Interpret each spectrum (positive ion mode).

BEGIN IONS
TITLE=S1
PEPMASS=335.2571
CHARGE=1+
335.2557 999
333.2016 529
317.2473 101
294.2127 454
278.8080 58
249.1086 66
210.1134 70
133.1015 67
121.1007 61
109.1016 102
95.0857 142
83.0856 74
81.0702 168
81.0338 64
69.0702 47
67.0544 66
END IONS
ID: Losses from the precursor: H2O to 317.2473. By mass alone: 133.1015 C10H13+, 121.1007 C9H13+, 109.1016 C8H13+, 95.0857 C7H11+, 83.0856 C6H11+, 81.0702 C6H9+, 81.0338 C5H5O+, 69.0702 C5H9+, 67.0544 C5H7+. Formula: undetermined. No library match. Retention 5.4 min.

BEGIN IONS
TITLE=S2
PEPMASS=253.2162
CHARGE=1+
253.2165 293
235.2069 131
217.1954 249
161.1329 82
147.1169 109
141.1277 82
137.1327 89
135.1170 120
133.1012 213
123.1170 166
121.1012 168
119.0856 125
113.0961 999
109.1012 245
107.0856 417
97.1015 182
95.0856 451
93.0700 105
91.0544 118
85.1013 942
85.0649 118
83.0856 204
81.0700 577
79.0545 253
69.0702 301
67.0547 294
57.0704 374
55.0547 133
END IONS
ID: Tentatively 10-keto palmitic acid, CCCCCCC(=O)CCCCCCCCC(=O)O (C16H30O3, [M+H-H2O]+). Retention 5.4 min.
Annotated peaks: 55.0547: C4H7+; 57.0704: C4H9+; 67.0547: C5H7+; 69.0702: C5H9+; 79.0545: C6H7+; 81.0700: C6H9+; 83.0856: C6H11+; 85.0649: C5H9O+; 85.1013: C6H13+; 91.0544: C7H7+; 93.0700: C7H9+; 95.0856: C7H11+; 97.1015: C7H13+; 107.0856: C8H11+; 109.1012: C8H13+; 113.0961: C7H13O+; 119.0856: C9H11+; 121.1012: C9H13+; 123.1170: C9H15+; 133.1012: C10H13+; 135.1170: C10H15+; 137.1327: C10H17+; 141.1277: C9H17O+; 217.1954: C16H25+; 253.2165: C16H29O2+ (precursor)
Structure candidates for C16H30O3 [M+H-H2O]+, most likely first: 10-keto palmitic acid, CCCCCCC(=O)CCCCCCCCC(=O)O, p=0.58; not listed, p=0.42

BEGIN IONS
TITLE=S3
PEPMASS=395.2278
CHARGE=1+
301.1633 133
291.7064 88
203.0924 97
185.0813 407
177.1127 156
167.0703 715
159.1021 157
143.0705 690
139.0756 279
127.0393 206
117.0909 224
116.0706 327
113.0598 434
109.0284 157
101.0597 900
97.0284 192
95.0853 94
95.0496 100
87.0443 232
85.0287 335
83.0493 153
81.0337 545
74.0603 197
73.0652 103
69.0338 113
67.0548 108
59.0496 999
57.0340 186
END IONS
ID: Best ion formula, uncertain: C18H35O9+. Retention 5.4 min.
Annotated peaks: 57.0340: C3H5O+; 59.0496: C3H7O+; 67.0548: C5H7+; 69.0338: C4H5O+; 73.0652: C4H9O+; 81.0337: C5H5O+; 83.0493: C5H7O+; 85.0287: C4H5O2+; 87.0443: C4H7O2+; 95.0496: C6H7O+; 95.0853: C7H11+; 97.0284: C5H5O2+; 101.0597: C5H9O2+; 109.0284: C6H5O2+; 113.0598: C6H9O2+; 117.0909: C6H13O2+; 127.0393: C6H7O3+; 139.0756: C8H11O2+; 143.0705: C7H11O3+; 159.1021: C8H15O3+; 167.0703: C9H11O3+; 177.1127: C8H17O4+; 185.0813: C9H13O4+; 203.0924: C9H15O5+

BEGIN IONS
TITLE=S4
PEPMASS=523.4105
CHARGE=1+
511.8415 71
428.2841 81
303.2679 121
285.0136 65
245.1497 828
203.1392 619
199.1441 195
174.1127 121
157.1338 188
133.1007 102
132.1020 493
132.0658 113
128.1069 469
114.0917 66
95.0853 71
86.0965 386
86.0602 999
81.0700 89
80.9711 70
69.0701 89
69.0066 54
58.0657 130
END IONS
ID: Formula candidates: C30H55N2O5+ (score 0.82, explains 91%). Assuming C30H55N2O5+: peaks explained: 303.2679 C21H35O+, 245.1497 C11H21N2O4+, 203.1392 C9H19N2O3+, 199.1441 C10H19N2O2+, 174.1127 C8H16NO3+, 157.1338 C8H17N2O+, 133.1007 C10H13+, 132.1020 C6H14NO2+, 132.0658 C5H10NO3+, 128.1069 C7H14NO+, 114.0917 C6H12NO+, 95.0853 C7H11+, 86.0965 C5H12N+, 86.0602 C4H8NO+, 81.0700 C6H9+, 69.0701 C5H9+, 58.0657 C3H8N+. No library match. Retention 5.5 min.

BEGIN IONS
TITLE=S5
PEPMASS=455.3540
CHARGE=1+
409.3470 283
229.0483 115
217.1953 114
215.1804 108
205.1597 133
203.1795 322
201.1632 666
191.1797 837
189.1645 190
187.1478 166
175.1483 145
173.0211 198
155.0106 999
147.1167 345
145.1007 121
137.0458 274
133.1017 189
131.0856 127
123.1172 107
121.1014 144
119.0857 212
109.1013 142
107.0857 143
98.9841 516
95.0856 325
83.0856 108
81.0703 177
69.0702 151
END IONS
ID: The ion is C30H47O3+. Class: Prenol lipids. Retention 5.5 min.
Annotated peaks: 69.0702: C5H9+; 81.0703: C6H9+; 83.0856: C6H11+; 95.0856: C7H11+; 107.0857: C8H11+; 109.1013: C8H13+; 119.0857: C9H11+; 121.1014: C9H13+; 123.1172: C9H15+; 131.0856: C10H11+; 133.1017: C10H13+; 145.1007: C11H13+; 147.1167: C11H15+; 175.1483: C13H19+; 187.1478: C14H19+; 189.1645: C14H21+; 191.1797: C14H23+; 201.1632: C15H21+; 203.1795: C15H23+; 205.1597: C14H21O+; 215.1804: C16H23+; 217.1953: C16H25+; 409.3470: C29H45O+

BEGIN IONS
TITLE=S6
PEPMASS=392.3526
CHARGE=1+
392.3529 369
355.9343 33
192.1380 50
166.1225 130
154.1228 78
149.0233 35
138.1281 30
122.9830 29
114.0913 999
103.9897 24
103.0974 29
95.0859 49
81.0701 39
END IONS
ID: Best ion formula, uncertain: C25H46NO2+. Retention 5.5 min.
Annotated peaks: 95.0859: C7H11+; 114.0913: C6H12NO+; 154.1228: C9H16NO+; 166.1225: C10H16NO+; 192.1380: C12H18NO+; 392.3529: C25H46NO2+ (precursor)

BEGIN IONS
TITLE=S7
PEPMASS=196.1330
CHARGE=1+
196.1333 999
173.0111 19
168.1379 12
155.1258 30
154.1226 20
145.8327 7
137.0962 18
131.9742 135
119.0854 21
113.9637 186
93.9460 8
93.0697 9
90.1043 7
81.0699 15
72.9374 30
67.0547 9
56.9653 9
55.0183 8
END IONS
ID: Best ion formula, uncertain: C11H18NO2+. Retention 5.5 min.

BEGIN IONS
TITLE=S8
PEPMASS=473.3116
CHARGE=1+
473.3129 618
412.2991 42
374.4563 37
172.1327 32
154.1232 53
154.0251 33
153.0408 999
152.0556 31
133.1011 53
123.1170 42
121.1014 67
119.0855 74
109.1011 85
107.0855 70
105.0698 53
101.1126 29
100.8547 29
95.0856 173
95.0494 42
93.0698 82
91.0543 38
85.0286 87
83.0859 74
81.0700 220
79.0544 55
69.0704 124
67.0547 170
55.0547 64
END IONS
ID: Best ion formula, uncertain: C26H41N4O4+. The call may need more than this one scan. Retention 5.5 min.
Annotated peaks: 55.0547: C4H7+; 67.0547: C5H7+; 69.0704: C5H9+; 79.0544: C6H7+; 81.0700: C6H9+; 83.0859: C6H11+; 85.0286: C4H5O2+; 93.0698: C7H9+; 95.0494: C6H7O+; 95.0856: C7H11+; 105.0698: C8H9+; 107.0855: C8H11+; 109.1011: C8H13+; 119.0855: C9H11+; 121.1014: C9H13+; 123.1170: C9H15+; 133.1011: C10H13+; 153.0408: C5H5N4O2+; 154.1232: C9H16NO+; 473.3129: C26H41N4O4+ (precursor)
Structure candidates for C13H20N2O2 [2M+H]+, most likely first: N-(4-aminobutyl)-3-(4-hydroxyphenyl)propanimidic acid, NCCCCNC(=O)CCc1ccc(O)cc1, p=0.14; N-(4-aminobutyl)-3-(2-hydroxyphenyl)propanamide, NCCCCNC(=O)CCc1ccccc1O, p=0.09; N-(4-aminobutyl)-3-phenoxypropanamide, NCCCCNC(=O)CCOc1ccccc1, p=0.07; not listed, p=0.70

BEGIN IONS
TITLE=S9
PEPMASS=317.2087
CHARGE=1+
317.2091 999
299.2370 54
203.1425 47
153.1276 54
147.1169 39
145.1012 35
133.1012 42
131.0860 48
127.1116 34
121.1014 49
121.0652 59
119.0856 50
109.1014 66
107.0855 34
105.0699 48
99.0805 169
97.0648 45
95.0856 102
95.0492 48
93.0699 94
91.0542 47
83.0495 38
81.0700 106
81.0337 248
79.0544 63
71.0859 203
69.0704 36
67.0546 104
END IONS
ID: C18H30NaO3+; most likely C18H30O3 as [M+Na]+. No structure assigned. Retention 5.5 min.
Annotated peaks: 67.0546: C5H7+; 69.0704: C5H9+; 71.0859: C5H11+; 79.0544: C6H7+; 81.0337: C5H5O+; 81.0700: C6H9+; 83.0495: C5H7O+; 91.0542: C7H7+; 93.0699: C7H9+; 95.0492: C6H7O+; 95.0856: C7H11+; 97.0648: C6H9O+; 99.0805: C6H11O+; 105.0699: C8H9+; 107.0855: C8H11+; 109.1014: C8H13+; 119.0856: C9H11+; 121.0652: C8H9O+; 121.1014: C9H13+; 127.1116: C8H15O+; 131.0860: C10H11+; 133.1012: C10H13+; 145.1012: C11H13+; 147.1169: C11H15+; 153.1276: C10H17O+; 203.1425: C14H19O+; 317.2091: C18H30NaO3+ (precursor)

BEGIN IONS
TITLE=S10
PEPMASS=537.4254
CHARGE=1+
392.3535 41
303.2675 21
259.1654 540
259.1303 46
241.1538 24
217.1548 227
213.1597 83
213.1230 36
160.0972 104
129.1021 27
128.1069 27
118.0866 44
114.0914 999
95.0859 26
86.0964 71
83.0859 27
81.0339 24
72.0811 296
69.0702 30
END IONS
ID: Formula candidates: C31H57N2O5+ (score 0.79, explains 96%). Assuming C31H57N2O5+: assigned ions: 392.3535 C25H46NO2+, 259.1654 C12H23N2O4+, 217.1548 C10H21N2O3+, 213.1597 C11H21N2O2+, 160.0972 C7H14NO3+, 118.0866 C5H12NO2+, 114.0914 C6H12NO+, 86.0964 C5H12N+, 72.0811 C4H10N+. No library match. Retention 5.5 min.

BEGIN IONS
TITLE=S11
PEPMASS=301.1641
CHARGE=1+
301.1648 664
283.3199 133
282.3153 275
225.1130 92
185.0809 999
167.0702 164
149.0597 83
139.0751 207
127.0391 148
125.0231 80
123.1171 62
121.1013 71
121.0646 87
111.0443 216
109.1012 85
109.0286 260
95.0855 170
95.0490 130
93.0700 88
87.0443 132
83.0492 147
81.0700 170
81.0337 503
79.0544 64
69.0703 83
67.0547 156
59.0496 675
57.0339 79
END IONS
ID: C15H25O6+; most likely C15H24O6 as [M+H]+. No structure assigned. Retention 5.6 min.
Annotated peaks: 57.0339: C3H5O+; 59.0496: C3H7O+; 67.0547: C5H7+; 69.0703: C5H9+; 79.0544: C6H7+; 81.0337: C5H5O+; 81.0700: C6H9+; 83.0492: C5H7O+; 87.0443: C4H7O2+; 93.0700: C7H9+; 95.0490: C6H7O+; 95.0855: C7H11+; 109.0286: C6H5O2+; 109.1012: C8H13+; 111.0443: C6H7O2+; 121.0646: C8H9O+; 121.1013: C9H13+; 123.1171: C9H15+; 125.0231: C6H5O3+; 127.0391: C6H7O3+; 139.0751: C8H11O2+; 149.0597: C9H9O2+; 167.0702: C9H11O3+; 185.0809: C9H13O4+; 225.1130: C12H17O4+; 301.1648: C15H25O6+ (precursor)
Structure candidates for C15H24O6 [M+H]+, most likely first: CC1(C)OC2C3OC(C)(C)OC3C3OC(C)(C)OC3C2O1, p=0.14; C=CCOCC1OC2OC(C)(C)OC2C2OC(C)(C)OC12, p=0.04; not listed, p=0.82

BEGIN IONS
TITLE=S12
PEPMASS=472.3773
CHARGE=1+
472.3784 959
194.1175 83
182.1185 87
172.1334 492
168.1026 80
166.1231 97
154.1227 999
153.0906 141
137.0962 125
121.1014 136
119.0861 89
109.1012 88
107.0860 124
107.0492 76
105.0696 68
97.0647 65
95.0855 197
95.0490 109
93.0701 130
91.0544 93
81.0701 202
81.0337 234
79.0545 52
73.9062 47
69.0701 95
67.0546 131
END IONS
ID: Best ion formula, uncertain: C30H50NO3+. Retention 5.6 min.
Annotated peaks: 67.0546: C5H7+; 69.0701: C5H9+; 79.0545: C6H7+; 81.0337: C5H5O+; 81.0701: C6H9+; 91.0544: C7H7+; 93.0701: C7H9+; 95.0490: C6H7O+; 95.0855: C7H11+; 97.0647: C6H9O+; 105.0696: C8H9+; 107.0492: C7H7O+; 107.0860: C8H11+; 109.1012: C8H13+; 119.0861: C9H11+; 121.1014: C9H13+; 137.0962: C9H13O+; 153.0906: C9H13O2+; 154.1227: C9H16NO+; 166.1231: C10H16NO+; 168.1026: C9H14NO2+; 172.1334: C9H18NO2+; 182.1185: C10H16NO2+; 194.1175: C11H16NO2+; 472.3784: C30H50NO3+ (precursor)

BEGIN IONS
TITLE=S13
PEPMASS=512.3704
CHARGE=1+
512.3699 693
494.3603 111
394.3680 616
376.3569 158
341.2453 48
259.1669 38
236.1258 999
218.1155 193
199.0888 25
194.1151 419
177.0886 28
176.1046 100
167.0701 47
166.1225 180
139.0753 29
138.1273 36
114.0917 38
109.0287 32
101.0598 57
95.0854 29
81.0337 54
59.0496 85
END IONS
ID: Best ion formula, uncertain: C30H51NNaO4+. This ion alone may not settle the call. Retention 5.6 min.
Annotated peaks: 59.0496: C3H7O+; 81.0337: C5H5O+; 101.0598: C5H9O2+; 166.1225: C10H16NO+; 167.0701: C9H11O3+; 176.1046: C9H15NNaO+; 194.1151: C9H17NNaO2+; 218.1155: C11H17NNaO2+; 236.1258: C11H19NNaO3+; 341.2453: C21H34NaO2+; 376.3569: C25H46NO+; 394.3680: C25H48NO2+; 494.3603: C30H49NNaO3+; 512.3699: C30H51NNaO4+ (precursor)

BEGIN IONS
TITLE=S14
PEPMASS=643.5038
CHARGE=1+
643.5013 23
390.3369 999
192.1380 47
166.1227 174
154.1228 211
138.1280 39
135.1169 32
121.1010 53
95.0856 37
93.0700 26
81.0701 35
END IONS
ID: Best ion formula, uncertain: C39H67N2O5+. Retention 5.6 min.
Annotated peaks: 121.1010: C9H13+; 154.1228: C9H16NO+; 166.1227: C10H16NO+; 192.1380: C12H18NO+; 390.3369: C25H44NO2+; 643.5013: C39H67N2O5+ (precursor)

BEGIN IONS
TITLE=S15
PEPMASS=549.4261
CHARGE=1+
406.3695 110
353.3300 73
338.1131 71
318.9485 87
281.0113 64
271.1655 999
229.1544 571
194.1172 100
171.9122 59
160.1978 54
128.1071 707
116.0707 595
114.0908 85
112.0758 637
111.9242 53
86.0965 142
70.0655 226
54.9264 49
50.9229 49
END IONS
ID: Best ion formula, uncertain: C32H57N2O5+. Retention 5.6 min.
Annotated peaks: 70.0655: C4H8N+; 86.0965: C5H12N+; 112.0758: C6H10NO+; 114.0908: C6H12NO+; 116.0707: C5H10NO2+; 128.1071: C7H14NO+; 194.1172: C11H16NO2+; 229.1544: C11H21N2O3+; 271.1655: C13H23N2O4+; 406.3695: C26H48NO2+

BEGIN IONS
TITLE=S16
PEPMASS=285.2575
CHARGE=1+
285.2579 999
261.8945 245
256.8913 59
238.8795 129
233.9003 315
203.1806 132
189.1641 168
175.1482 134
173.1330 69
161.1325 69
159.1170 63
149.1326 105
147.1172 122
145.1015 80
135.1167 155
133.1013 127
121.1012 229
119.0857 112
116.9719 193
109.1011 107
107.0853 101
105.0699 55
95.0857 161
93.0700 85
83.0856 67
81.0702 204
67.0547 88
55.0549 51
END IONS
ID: The ion is C21H33+. Retention 5.7 min.
Annotated peaks: 55.0549: C4H7+; 67.0547: C5H7+; 81.0702: C6H9+; 83.0856: C6H11+; 93.0700: C7H9+; 95.0857: C7H11+; 105.0699: C8H9+; 107.0853: C8H11+; 109.1011: C8H13+; 119.0857: C9H11+; 121.1012: C9H13+; 133.1013: C10H13+; 135.1167: C10H15+; 145.1015: C11H13+; 147.1172: C11H15+; 149.1326: C11H17+; 159.1170: C12H15+; 161.1325: C12H17+; 173.1330: C13H17+; 175.1482: C13H19+; 189.1641: C14H21+; 285.2579: C21H33+ (precursor)

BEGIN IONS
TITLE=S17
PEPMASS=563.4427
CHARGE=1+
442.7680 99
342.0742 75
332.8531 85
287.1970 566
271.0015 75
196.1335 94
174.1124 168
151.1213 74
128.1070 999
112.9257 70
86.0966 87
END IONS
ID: By mass alone: 174.1124 C8H16NO3+, 128.1070 C7H14NO+, 86.0966 C5H12N+. Formula candidates: C33H59N2O5+ (score 0.18, explains 62%). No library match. Retention 5.7 min.

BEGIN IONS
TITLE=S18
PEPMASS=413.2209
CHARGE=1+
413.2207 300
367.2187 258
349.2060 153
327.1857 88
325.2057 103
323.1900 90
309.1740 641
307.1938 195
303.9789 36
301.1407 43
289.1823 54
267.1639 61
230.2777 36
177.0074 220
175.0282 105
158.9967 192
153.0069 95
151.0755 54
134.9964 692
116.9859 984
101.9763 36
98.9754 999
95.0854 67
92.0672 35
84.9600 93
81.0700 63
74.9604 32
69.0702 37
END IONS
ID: Losses from the precursor: CH2O2 + H2O to 349.2060. By mass alone: 151.0755 C9H11O2+, 95.0854 C7H11+, 81.0700 C6H9+. Formula: undetermined. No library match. Retention 5.7 min.

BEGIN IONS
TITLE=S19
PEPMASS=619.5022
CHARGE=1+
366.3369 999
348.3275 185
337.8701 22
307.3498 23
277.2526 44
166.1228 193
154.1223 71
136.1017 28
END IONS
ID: By mass alone: 166.1228 C10H16NO+, 154.1223 C9H16NO+. Formula: undetermined. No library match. Retention 5.7 min.

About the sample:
Source: Homo sapiens
MS platform: Q Exactive
Study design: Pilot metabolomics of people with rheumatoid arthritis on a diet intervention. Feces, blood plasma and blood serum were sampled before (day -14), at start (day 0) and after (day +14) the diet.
This injection: material: feces; treatment: Rox diet; time: 14 days after diet start; clinical group: rheumatoid arthritis
Study: Pilot Data - Human Rheumatoid arthritis
Repository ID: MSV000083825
